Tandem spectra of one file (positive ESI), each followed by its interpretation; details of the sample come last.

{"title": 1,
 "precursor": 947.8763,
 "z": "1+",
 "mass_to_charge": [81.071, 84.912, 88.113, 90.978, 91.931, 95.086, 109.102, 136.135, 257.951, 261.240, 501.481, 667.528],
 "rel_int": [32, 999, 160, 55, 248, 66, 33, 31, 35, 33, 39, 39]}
Fragments with one fitting formula: 95.086 C7H11+, 88.113 C5H14N+. Formula: undetermined. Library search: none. Elutes at 1045 s.

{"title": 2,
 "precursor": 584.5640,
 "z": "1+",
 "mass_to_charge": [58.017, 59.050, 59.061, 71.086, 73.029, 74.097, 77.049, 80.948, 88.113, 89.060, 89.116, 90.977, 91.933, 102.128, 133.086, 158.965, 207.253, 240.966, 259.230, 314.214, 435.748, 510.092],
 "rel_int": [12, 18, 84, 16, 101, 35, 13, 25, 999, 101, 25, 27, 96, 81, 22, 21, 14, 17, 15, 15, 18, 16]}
Fragments with one fitting formula: 102.128 C6H16N+, 89.060 C4H9O2+, 88.113 C5H14N+, 73.029 C3H5O2+. Ranked ion formulas (unconfirmed): C36H74NO4+, score 0.62. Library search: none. Elutes at 1053 s.

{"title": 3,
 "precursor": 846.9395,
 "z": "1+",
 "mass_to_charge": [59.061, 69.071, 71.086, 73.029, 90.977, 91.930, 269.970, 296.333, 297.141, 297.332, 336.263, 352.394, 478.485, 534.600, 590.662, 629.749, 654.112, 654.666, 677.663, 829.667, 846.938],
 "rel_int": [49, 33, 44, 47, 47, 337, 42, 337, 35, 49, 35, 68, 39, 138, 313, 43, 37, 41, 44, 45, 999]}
Fragments with one fitting formula: 73.029 C3H5O2+, 71.086 C5H11+, 69.071 C5H9+, 59.061 C2H7N2+. Formula: undetermined. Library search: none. Elutes at 1045 s.

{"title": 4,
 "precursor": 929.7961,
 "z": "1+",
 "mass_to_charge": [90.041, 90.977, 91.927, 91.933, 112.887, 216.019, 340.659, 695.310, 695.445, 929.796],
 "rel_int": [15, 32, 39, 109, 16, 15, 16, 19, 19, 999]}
The ion is C57H110KO6+. Another ion of the same compound would help confirm this. Elutes at 1055 s.

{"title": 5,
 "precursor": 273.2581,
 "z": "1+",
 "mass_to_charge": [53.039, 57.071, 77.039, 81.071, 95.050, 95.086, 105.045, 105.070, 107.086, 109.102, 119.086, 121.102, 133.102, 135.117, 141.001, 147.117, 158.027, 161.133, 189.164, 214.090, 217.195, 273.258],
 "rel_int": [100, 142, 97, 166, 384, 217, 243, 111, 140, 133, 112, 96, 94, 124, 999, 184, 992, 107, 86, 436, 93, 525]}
Ion formula probably C20H33+. Some main peaks are unassigned, so the spectrum may be mixed. Elutes at 1041 s.

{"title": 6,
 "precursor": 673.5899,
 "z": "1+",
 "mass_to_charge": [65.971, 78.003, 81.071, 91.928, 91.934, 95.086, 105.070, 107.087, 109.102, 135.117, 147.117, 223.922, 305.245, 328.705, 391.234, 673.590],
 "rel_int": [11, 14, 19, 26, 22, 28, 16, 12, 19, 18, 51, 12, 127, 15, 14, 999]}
C45H78NaO2+; most likely C45H78O2 as [M+Na]+. No structure assigned. Likely class: Steroids and steroid derivatives. Confidence 0.90. Elutes at 1043 s.
Peak formulas, by exact mass: m/z 673.590 C45H78NaO2+ (precursor); m/z 305.245 C18H34NaO2+; m/z 147.117 C11H15+; m/z 135.117 C10H15+; m/z 109.102 C8H13+; m/z 107.087 C8H11+; m/z 105.070 C8H9+; m/z 95.086 C7H11+; m/z 81.071 C6H9+

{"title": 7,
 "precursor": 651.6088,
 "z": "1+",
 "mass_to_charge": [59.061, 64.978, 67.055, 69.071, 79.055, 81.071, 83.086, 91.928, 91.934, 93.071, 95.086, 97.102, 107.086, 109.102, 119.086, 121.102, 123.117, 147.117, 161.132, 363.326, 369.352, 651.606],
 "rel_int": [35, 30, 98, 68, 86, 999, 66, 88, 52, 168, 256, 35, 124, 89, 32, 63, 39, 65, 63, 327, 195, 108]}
Tentatively the lipid CE 18:1 (C45H78O2, [M+H]+). Confidence 0.58. Elutes at 1040 s.
Peak formulas, by exact mass: m/z 651.606 C45H79O2+ (precursor); m/z 369.352 C27H45+; m/z 363.326 C24H43O2+; m/z 161.132 C12H17+; m/z 147.117 C11H15+; m/z 121.102 C9H13+; m/z 109.102 C8H13+; m/z 107.086 C8H11+; m/z 95.086 C7H11+; m/z 93.071 C7H9+; m/z 83.086 C6H11+; m/z 81.071 C6H9+; m/z 79.055 C6H7+; m/z 69.071 C5H9+; m/z 67.055 C5H7+

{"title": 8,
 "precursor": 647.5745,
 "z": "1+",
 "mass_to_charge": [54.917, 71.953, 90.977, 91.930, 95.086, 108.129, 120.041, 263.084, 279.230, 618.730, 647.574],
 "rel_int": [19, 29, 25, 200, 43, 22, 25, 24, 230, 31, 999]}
The ion is C43H76NaO2+. This scan alone may not settle the call. Elutes at 1039 s.

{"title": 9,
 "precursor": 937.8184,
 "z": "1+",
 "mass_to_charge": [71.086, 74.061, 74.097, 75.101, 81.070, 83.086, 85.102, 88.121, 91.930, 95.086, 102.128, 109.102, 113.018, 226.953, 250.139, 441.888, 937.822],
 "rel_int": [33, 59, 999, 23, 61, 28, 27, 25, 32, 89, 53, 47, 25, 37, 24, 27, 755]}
The ion is C59H110NaO6+. Another ion of the same compound would help confirm this. Some main peaks are unassigned, so the spectrum may be mixed. Elutes at 1044 s.

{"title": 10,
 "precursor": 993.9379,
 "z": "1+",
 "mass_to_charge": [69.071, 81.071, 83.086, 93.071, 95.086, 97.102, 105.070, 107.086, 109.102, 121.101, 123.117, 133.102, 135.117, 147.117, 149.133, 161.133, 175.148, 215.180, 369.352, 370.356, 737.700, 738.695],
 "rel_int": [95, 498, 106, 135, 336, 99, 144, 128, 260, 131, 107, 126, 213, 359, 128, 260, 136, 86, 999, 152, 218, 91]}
Fragments with one fitting formula: 149.133 C11H17+, 135.117 C10H15+, 133.102 C10H13+, 123.117 C9H15+, 121.101 C9H13+, 109.102 C8H13+, 107.086 C8H11+, 105.070 C8H9+, 97.102 C7H13+, 95.086 C7H11+, 93.071 C7H9+, 83.086 C6H11+, 81.071 C6H9+, 69.071 C5H9+. Formula: undetermined. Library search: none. Elutes at 1041 s.

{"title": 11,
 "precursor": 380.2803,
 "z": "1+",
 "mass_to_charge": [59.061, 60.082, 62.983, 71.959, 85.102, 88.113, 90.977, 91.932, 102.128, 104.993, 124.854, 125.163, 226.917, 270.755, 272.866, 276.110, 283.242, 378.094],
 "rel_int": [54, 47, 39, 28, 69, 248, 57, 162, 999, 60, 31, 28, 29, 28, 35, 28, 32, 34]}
Fragments with one fitting formula: 102.128 C6H16N+, 88.113 C5H14N+, 85.102 C6H13+, 59.061 C2H7N2+. Ranked ion formulas (unconfirmed): C22H38NO4+, score 0.49. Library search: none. Elutes at 1061 s.

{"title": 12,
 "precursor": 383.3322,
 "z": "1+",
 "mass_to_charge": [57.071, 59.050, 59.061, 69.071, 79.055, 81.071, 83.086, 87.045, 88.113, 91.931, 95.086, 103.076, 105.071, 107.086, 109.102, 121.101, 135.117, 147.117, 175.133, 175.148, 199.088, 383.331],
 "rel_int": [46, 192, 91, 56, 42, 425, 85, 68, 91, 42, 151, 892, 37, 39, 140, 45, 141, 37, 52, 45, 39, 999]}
The ion is C27H43O+. This scan alone may not settle the call. Elutes at 1051 s.

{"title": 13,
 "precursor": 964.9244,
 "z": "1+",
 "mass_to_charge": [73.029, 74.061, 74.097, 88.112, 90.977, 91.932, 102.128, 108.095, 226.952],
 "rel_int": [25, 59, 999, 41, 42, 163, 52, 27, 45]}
Ion formula probably C61H120NO6+. The selected precursor is its M+2 isotope peak. Confidence 0.64. Elutes at 1062 s.

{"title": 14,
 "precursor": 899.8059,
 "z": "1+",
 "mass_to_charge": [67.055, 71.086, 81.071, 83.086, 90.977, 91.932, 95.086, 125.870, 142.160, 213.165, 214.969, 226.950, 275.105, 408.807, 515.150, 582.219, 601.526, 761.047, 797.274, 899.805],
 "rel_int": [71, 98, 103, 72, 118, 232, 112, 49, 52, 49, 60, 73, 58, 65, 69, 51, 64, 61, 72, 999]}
The ion is C58H107O6+. This scan alone may not settle the call. Elutes at 1049 s.

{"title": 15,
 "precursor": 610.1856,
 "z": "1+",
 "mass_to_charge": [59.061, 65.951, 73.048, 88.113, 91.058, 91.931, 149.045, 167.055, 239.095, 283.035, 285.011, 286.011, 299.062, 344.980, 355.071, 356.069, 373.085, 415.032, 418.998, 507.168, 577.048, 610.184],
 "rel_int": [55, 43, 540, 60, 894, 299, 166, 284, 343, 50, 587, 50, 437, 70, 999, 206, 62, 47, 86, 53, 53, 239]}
Reads as siloxane background ion. Confidence 0.95. Elutes at 1063 s.

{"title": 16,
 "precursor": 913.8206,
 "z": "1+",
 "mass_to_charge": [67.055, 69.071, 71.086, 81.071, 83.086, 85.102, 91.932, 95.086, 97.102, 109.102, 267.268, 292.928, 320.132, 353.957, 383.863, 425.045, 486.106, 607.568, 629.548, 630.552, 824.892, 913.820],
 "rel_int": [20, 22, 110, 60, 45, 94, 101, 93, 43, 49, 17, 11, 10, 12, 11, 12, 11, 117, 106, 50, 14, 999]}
Ion formula probably C57H110NaO6+. Elutes at 1063 s.
Peak formulas, by exact mass: m/z 913.820 C57H110NaO6+ (precursor); m/z 629.548 C39H74NaO4+; m/z 267.268 C18H35O+; m/z 109.102 C8H13+; m/z 97.102 C7H13+; m/z 95.086 C7H11+; m/z 85.102 C6H13+; m/z 83.086 C6H11+; m/z 81.071 C6H9+; m/z 71.086 C5H11+; m/z 69.071 C5H9+; m/z 67.055 C5H7+

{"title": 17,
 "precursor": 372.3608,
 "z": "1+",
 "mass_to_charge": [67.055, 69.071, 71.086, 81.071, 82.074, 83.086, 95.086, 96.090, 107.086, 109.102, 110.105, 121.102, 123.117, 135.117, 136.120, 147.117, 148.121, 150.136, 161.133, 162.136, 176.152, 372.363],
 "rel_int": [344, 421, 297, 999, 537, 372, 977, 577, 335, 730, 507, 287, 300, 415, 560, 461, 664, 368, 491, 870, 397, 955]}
Fragments with one fitting formula: 161.133 C12H17+, 135.117 C10H15+, 121.102 C9H13+, 109.102 C8H13+, 107.086 C8H11+, 95.086 C7H11+, 83.086 C6H11+, 81.071 C6H9+, 71.086 C5H11+, 69.071 C5H9+, 67.055 C5H7+. Formula: undetermined. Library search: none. Elutes at 1043 s.

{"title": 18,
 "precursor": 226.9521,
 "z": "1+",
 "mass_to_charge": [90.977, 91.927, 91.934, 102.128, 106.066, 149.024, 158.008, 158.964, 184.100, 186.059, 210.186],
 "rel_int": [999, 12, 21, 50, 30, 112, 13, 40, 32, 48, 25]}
Likely salt cluster ion: C3HO4F3Na3+. Confidence 0.97. Elutes at 1051 s.

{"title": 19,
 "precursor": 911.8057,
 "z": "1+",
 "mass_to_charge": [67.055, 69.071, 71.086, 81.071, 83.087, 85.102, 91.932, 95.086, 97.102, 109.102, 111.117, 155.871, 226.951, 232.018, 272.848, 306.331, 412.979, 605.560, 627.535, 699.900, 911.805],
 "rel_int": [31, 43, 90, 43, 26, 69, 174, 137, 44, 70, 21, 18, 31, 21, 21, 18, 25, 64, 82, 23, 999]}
The ion is C57H108NaO6+. Confidence 0.91. Elutes at 1041 s.
Peak formulas, by exact mass: m/z 911.805 C57H108NaO6+ (precursor); m/z 627.535 C39H72NaO4+; m/z 111.117 C8H15+; m/z 109.102 C8H13+; m/z 97.102 C7H13+; m/z 95.086 C7H11+; m/z 85.102 C6H13+; m/z 83.087 C6H11+; m/z 81.071 C6H9+; m/z 71.086 C5H11+; m/z 69.071 C5H9+; m/z 67.055 C5H7+

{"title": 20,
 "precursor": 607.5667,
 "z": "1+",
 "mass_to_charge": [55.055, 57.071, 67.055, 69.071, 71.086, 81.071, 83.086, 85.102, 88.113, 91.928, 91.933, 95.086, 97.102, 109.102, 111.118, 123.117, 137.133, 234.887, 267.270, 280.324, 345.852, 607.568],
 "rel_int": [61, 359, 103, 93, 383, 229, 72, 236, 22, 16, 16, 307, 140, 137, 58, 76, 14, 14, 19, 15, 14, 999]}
C39H75O4+; most likely C39H76O5 as [M+H-H2O]+. No structure assigned. Likely class: Glycerolipids. Confidence 0.88. Elutes at 1056 s.
Peak formulas, by exact mass: m/z 607.568 C39H75O4+ (precursor); m/z 267.270 C18H35O+; m/z 123.117 C9H15+; m/z 111.118 C8H15+; m/z 109.102 C8H13+; m/z 97.102 C7H13+; m/z 95.086 C7H11+; m/z 85.102 C6H13+; m/z 83.086 C6H11+; m/z 81.071 C6H9+; m/z 71.086 C5H11+; m/z 69.071 C5H9+; m/z 67.055 C5H7+; m/z 57.071 C4H9+; m/z 55.055 C4H7+

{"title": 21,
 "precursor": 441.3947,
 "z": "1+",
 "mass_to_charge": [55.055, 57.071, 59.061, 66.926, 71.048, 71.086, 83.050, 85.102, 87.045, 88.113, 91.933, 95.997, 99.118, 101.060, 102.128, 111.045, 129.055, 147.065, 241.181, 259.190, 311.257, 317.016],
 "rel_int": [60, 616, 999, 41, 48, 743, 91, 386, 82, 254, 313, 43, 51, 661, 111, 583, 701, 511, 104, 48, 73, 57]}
C27H53O4+; most likely C27H52O4 as [M+H]+. No structure assigned. Confidence 0.90. Elutes at 1058 s.
Peak formulas, by exact mass: m/z 311.257 C19H35O3+; m/z 259.190 C14H27O4+; m/z 241.181 C14H25O3+; m/z 147.065 C6H11O4+; m/z 129.055 C6H9O3+; m/z 111.045 C6H7O2+; m/z 101.060 C5H9O2+; m/z 99.118 C7H15+; m/z 87.045 C4H7O2+; m/z 85.102 C6H13+; m/z 83.050 C5H7O+; m/z 71.086 C5H11+; m/z 57.071 C4H9+; m/z 55.055 C4H7+
Possible structures for C27H52O4 [M+H]+ (probability): CCCCCCCCCCCCCOC(=O)CCCCC(=O)OCCCCCCCC (in silico) (0.14); not listed (0.86)

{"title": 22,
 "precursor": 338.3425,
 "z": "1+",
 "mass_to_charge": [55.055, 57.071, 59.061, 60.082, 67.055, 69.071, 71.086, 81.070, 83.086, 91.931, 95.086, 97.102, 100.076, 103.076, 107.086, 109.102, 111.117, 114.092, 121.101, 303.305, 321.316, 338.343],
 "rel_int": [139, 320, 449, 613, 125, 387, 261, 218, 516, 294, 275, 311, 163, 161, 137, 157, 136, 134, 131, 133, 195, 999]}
C22H44NO+; most likely C22H43NO as [M+H]+. No structure assigned. Confidence 0.81. Elutes at 1044 s.
Peak formulas, by exact mass: m/z 338.343 C22H44NO+ (precursor); m/z 321.316 C22H41O+ loss of NH3; m/z 303.305 C22H39+ loss of H2O + NH3; m/z 121.101 C9H13+; m/z 114.092 C6H12NO+; m/z 111.117 C8H15+; m/z 109.102 C8H13+; m/z 107.086 C8H11+; m/z 100.076 C5H10NO+; m/z 97.102 C7H13+; m/z 95.086 C7H11+; m/z 83.086 C6H11+; m/z 81.070 C6H9+; m/z 71.086 C5H11+; m/z 69.071 C5H9+; m/z 67.055 C5H7+; m/z 60.082 C3H10N+; m/z 57.071 C4H9+; m/z 55.055 C4H7+

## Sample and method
Organism: Homo sapiens
MS platform: Q-Exactive
Preparation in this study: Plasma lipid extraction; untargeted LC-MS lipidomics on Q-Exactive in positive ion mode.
Method: positive mode LC-MS, Q-Exactive
Material: plasma
Clinical group: normal control
Study: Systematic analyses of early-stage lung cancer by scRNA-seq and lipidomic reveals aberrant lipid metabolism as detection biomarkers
